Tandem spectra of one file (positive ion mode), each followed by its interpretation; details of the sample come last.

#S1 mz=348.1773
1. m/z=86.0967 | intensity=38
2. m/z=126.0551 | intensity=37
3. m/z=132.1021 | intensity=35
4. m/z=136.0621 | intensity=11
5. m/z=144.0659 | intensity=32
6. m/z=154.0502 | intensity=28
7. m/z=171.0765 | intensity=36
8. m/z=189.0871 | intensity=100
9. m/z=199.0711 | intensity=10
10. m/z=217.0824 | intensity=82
[M+H]+ of C14H25N3O7; a weak lead is Ser-Glu-Ile, CCC(C)C(NC(=O)C(CCC(=O)O)NC(=O)C(N)CO)C(=O)O or something close to it. Class: Carboxylic acids and derivatives. (p = 0.52). Eluted at 1.2 min.
Chance of each structure for C14H25N3O7 [M+H]+: Ser-Glu-Leu, CC(C)CC(NC(=O)C(CCC(=O)O)NC(=O)C(N)CO)C(=O)O: 24%; Ser-Glu-Ile, CCC(C)C(NC(=O)C(CCC(=O)O)NC(=O)C(N)CO)C(=O)O: 7%; none of these: 69%

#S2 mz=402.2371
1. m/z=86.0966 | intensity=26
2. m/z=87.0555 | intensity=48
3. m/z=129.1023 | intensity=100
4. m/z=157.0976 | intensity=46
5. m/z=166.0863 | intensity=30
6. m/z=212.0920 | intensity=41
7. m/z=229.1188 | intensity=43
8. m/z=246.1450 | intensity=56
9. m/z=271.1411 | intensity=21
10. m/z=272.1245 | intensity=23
Candidate ion formulas, none certain: C17H32N5O6+ 0.09. Small ions: 157.0976 C7H13N2O2+, 129.1023 C6H13N2O+, 87.0555 C3H7N2O+, 86.0966 C5H12N+. Eluted at 2.1 min.

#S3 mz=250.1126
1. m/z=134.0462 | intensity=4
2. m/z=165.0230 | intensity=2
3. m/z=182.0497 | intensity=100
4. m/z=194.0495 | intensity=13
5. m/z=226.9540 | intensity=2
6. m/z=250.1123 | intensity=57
[M+H]+ of C11H15N5S; best candidate, uncertain: N-(3-methylbut-2-enyl)-2-methylsulfanyl-7H-purin-6-amine, CSc1nc(NCC=C(C)C)c2[nH]cnc2n1. (p = 0.61). Eluted at 3.8 min.
Chance of each structure for C11H15N5S [M+H]+: N-(3-methylbut-2-enyl)-2-methylsulfanyl-7H-purin-6-amine, CSc1nc(NCC=C(C)C)c2[nH]cnc2n1: 61%; none of these: 39%

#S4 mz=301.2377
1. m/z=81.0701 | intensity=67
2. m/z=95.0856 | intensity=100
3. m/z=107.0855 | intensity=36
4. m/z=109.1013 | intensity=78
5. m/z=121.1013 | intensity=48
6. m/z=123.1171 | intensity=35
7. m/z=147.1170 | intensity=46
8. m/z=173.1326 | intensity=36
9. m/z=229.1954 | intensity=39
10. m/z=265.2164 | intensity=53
Precursor loses 2 H2O to 265.2164. Small ions: 123.1171 C9H15+, 109.1013 C8H13+, 95.0856 C7H11+, 81.0701 C6H9+. Eluted at 4.4 min.

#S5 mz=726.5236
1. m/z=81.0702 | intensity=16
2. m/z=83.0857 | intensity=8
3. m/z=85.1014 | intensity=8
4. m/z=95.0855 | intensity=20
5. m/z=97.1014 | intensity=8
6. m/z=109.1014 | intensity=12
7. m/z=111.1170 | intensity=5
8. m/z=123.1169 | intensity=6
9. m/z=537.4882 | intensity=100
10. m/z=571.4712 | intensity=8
Likely formula C37H73O10P ([M+NH4]+, ion C37H77NO10P+). (p = 0.75). Eluted at 6.2 min.

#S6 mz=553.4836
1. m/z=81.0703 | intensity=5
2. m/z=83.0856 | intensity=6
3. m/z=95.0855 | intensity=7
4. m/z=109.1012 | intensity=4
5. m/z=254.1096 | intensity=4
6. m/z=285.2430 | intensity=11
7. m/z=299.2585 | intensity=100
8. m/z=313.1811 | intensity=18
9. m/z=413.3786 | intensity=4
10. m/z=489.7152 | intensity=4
Likely formula C34H64O5 ([M+H]+, ion C34H65O5+). Class: Glycerolipids. (p = 0.85). Eluted at 6.6 min.

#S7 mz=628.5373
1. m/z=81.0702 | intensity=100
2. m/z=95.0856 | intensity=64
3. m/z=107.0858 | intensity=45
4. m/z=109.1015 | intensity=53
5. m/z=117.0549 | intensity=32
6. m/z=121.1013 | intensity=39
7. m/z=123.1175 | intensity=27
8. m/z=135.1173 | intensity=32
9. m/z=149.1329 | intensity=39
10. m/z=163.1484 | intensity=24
Small ions: 121.1013 C9H13+, 109.1015 C8H13+, 107.0858 C8H11+, 95.0856 C7H11+, 81.0702 C6H9+. Eluted at 7.1 min.

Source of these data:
Sample origin: Bacillus subtilis
Acquired on: Q Exactive
Study: Bacillus-Fungus interaction IV
Repository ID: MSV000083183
